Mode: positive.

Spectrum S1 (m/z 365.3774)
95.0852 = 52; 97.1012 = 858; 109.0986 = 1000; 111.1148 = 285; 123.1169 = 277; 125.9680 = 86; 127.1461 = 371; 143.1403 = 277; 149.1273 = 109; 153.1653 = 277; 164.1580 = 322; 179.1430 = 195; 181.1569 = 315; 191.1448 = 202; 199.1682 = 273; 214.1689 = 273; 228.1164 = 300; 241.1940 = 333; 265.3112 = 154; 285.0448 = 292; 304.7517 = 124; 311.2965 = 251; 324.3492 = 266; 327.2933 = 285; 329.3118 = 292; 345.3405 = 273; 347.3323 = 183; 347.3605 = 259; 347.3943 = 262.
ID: Small ions: 149.1273 C6H17N2O2+, 123.1169 C9H15+, 97.1012 C7H13+. It comes off at 8.6 min.

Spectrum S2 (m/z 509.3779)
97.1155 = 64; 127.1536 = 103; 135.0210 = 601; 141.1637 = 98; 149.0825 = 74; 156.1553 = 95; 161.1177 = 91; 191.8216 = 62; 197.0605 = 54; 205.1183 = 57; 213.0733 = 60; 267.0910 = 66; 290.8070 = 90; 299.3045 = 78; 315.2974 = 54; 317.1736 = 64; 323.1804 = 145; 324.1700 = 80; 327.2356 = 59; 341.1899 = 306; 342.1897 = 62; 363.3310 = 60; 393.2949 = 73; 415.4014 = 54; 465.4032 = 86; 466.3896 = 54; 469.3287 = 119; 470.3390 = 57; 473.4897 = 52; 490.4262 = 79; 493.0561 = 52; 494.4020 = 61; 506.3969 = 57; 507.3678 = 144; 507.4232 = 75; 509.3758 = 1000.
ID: Small ions: 161.1177 C8H17O3+, 141.1637 C10H21+. It comes off at 8.9 min.

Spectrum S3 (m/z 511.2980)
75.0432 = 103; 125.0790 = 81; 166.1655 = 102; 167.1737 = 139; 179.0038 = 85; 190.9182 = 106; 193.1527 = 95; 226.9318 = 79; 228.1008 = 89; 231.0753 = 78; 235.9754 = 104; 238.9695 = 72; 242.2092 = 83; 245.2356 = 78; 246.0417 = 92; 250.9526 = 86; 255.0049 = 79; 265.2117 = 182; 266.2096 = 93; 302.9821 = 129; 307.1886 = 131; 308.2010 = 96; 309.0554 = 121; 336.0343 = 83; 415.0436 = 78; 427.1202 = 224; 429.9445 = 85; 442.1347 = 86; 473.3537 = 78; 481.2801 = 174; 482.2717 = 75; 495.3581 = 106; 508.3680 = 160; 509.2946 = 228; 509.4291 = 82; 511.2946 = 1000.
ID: Ion formula probably C29H45NaO4P+. Another ion of the same compound would help confirm this. It comes off at 7.8 min.

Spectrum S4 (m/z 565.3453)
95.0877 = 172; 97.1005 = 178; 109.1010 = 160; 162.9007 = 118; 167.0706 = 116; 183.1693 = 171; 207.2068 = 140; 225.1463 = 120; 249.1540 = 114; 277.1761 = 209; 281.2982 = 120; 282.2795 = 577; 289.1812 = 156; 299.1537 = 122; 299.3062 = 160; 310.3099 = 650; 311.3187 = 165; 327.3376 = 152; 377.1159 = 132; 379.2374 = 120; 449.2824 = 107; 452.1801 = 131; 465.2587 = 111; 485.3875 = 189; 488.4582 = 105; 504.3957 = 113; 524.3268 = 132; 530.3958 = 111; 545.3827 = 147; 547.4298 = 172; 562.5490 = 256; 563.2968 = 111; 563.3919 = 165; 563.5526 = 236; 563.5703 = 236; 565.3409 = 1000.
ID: Precursor loses SO3 to 485.3875. Small ions: 109.1010 C8H13+, 97.1005 C7H13+. It comes off at 8.4 min.

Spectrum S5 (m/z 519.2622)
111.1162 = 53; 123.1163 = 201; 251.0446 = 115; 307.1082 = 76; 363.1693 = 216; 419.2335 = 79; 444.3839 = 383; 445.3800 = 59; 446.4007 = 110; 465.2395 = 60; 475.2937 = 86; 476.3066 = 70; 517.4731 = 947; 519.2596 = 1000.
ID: Small ions: 123.1163 C9H15+, 111.1162 C8H15+. It comes off at 7.6 min.

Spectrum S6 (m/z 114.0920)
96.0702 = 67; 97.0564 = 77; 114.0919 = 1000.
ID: Ion formula probably C6H12NO+. Possibly formed in the source. It comes off at 8.9 min.

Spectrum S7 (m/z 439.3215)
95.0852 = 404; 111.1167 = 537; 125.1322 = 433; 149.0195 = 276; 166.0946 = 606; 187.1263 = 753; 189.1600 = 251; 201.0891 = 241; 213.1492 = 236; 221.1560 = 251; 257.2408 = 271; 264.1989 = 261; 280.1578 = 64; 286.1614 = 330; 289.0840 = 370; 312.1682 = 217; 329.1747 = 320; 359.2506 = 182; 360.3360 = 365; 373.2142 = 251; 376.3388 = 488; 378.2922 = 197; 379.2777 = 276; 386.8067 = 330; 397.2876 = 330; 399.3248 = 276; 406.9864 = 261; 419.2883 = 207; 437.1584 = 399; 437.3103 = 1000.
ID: Ion formula probably C27H44NaO3+. Another ion of the same compound would help confirm this. It comes off at 8.2 min.

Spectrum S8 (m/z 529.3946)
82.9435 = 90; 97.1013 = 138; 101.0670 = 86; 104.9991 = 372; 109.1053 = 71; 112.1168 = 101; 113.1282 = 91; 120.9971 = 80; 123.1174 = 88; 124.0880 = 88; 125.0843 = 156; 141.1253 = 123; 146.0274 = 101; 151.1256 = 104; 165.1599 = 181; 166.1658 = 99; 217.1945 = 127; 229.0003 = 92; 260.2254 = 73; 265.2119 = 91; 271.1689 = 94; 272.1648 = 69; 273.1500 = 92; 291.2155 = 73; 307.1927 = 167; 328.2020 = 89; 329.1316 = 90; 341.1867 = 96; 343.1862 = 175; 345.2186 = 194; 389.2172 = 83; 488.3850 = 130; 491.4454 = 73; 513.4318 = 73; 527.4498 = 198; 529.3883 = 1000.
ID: Small ions: 123.1174 C9H15+, 97.1013 C7H13+. It comes off at 8.7 min.

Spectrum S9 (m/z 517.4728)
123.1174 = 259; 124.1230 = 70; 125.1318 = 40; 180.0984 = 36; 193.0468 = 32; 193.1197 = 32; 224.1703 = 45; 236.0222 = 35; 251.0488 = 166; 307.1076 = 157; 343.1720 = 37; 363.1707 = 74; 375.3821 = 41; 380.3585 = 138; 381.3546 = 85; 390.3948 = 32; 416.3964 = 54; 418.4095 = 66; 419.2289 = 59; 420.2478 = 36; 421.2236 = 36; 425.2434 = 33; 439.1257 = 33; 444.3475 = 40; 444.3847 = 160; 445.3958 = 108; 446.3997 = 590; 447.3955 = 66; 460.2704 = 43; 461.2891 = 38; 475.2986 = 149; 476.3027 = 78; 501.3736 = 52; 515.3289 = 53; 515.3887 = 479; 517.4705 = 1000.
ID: Small ions: 125.1318 C9H17+, 123.1174 C9H15+. It comes off at 7.6 min.

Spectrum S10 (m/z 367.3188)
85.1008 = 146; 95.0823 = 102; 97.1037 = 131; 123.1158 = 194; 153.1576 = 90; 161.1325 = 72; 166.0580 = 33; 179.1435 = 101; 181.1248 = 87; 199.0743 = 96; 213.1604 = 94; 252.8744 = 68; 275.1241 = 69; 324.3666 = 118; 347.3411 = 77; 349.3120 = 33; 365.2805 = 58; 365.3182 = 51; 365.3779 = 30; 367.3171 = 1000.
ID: Small ions: 161.1325 C12H17+, 85.1008 C6H13+. It comes off at 8.3 min.

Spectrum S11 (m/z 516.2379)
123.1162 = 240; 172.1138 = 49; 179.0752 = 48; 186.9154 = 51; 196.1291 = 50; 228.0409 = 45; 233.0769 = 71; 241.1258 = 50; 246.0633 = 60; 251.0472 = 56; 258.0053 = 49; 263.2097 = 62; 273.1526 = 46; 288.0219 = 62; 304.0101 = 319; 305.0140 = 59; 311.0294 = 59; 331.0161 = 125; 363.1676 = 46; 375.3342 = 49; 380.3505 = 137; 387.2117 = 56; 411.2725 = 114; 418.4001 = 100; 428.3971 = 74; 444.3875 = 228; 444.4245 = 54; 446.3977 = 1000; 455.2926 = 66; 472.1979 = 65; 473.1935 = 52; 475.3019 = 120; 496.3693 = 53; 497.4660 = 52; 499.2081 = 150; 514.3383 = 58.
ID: Precursor loses NH3 to 499.2081. Small ions: 123.1162 C9H15+. It comes off at 7.7 min.

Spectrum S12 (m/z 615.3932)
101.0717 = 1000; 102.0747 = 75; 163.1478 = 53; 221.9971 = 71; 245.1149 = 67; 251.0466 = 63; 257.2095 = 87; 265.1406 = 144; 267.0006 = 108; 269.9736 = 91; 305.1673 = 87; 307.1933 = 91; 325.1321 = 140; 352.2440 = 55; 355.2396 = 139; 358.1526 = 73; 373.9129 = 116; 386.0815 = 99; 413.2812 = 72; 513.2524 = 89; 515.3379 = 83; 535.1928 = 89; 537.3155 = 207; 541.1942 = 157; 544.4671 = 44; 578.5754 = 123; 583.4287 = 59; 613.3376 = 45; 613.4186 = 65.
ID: Small ions: 163.1478 C12H19+, 101.0717 C4H9N2O+. It comes off at 8.1 min.

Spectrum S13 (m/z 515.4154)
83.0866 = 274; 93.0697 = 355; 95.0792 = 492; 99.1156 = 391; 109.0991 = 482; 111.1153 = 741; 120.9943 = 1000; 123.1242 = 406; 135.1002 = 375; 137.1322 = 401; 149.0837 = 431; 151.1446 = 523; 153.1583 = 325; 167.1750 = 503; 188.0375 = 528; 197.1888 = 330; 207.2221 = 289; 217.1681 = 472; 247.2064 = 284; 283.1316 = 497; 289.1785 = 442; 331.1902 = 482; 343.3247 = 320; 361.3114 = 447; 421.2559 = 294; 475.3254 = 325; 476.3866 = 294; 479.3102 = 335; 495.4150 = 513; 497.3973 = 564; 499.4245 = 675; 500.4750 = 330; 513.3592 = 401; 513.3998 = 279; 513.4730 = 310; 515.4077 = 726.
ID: Small ions: 137.1322 C10H17+, 93.0697 C7H9+, 83.0866 C6H11+. It comes off at 8.7 min.

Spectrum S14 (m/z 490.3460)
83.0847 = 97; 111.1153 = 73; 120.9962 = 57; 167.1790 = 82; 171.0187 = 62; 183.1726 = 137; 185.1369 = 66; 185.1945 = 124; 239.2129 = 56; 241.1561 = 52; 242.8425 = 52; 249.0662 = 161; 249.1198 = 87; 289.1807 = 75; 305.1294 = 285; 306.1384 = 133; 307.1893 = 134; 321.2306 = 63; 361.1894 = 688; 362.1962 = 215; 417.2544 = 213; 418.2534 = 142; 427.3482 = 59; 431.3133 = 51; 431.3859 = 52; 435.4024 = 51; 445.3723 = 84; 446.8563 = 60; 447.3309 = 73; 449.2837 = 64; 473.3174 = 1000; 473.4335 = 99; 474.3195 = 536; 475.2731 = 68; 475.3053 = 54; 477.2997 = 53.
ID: Ion formula probably C31H44N3O2+. A better scan would help confirm this. It comes off at 8.2 min.

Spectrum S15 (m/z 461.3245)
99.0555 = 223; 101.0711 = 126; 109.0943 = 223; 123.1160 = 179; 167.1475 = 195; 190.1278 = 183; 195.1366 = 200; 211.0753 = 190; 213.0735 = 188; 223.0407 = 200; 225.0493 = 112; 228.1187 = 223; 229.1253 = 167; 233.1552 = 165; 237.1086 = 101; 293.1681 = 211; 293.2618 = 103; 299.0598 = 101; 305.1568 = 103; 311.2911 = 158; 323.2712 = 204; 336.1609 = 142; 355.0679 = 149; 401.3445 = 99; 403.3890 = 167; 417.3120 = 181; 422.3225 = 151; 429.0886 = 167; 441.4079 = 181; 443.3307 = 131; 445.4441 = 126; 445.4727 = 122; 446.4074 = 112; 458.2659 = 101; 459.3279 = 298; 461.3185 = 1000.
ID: Small ions: 101.0711 C4H9N2O+, 99.0555 C4H7N2O+. It comes off at 8.5 min.

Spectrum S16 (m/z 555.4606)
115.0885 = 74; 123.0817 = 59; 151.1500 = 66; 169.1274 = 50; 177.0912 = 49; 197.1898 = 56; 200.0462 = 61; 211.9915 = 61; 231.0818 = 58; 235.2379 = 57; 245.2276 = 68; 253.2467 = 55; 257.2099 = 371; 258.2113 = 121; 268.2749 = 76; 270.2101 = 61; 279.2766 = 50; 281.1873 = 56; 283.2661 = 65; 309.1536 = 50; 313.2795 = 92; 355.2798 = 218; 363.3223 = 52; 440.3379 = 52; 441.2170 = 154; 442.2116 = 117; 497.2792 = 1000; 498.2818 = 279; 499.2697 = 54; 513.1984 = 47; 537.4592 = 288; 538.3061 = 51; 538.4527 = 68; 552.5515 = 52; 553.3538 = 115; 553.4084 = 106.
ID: Ion formula probably C33H63O6+. Some main peaks are unassigned, so the spectrum may be mixed. It comes off at 8.8 min.

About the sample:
Source: Homo sapiens
Acquired on: maXis
Study design: Saliva from children with severe dental caries and caries-free children was profiled by untargeted LC-MS/MS to check whether small-molecule profiles differ with oral health status. The results were compared with biosynthetic gene clusters predicted from oral metagenomes.
Sample metadata: dentition stage: Mixed; extract: methanol-water (4:1); material: saliva; method: C18 reverse phase, ESI positive, maXis; clinical group: healthy, caries free
Data set: Children Saliva
